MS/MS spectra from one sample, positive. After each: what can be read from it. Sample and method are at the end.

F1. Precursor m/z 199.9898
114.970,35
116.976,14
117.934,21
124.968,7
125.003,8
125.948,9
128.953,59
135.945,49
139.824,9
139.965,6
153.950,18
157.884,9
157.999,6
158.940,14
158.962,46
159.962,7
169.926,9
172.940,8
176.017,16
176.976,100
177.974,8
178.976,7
Likely inorganic or metal-containing ion. RT = 892 s

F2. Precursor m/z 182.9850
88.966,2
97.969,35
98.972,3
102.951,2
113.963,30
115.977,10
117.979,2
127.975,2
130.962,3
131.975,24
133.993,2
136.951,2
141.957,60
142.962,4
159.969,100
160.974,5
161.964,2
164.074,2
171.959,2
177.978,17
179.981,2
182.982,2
Likely inorganic or metal-containing ion. RT = 895 s

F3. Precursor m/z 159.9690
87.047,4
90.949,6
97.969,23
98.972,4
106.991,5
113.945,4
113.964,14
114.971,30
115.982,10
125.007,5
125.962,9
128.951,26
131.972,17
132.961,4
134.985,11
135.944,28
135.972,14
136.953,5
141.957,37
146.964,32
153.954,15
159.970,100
Likely inorganic or metal-containing ion. RT = 894 s

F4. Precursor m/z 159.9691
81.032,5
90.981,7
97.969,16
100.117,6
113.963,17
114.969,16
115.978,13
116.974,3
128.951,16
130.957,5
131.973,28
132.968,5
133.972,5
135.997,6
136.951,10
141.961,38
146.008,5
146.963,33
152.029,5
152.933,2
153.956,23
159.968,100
Likely inorganic or metal-containing ion. RT = 893 s

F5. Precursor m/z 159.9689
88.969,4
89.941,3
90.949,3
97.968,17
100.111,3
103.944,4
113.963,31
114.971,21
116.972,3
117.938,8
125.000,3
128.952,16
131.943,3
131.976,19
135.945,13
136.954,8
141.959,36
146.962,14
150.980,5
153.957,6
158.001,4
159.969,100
Likely inorganic or metal-containing ion. RT = 895 s

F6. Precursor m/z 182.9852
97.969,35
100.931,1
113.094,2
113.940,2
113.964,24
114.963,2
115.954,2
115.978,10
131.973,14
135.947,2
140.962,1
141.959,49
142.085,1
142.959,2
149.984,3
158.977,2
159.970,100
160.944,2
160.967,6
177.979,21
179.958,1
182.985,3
Likely inorganic or metal-containing ion. RT = 893 s

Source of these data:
Organism: Mus musculus
MS platform: Bruker impact HD (Q-TOF)
Preparation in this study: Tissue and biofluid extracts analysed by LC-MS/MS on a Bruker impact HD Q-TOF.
Time: embryonic day 17.5
Treatment: poly(I:C) (maternal immune stimulation)
Material: urine
Title: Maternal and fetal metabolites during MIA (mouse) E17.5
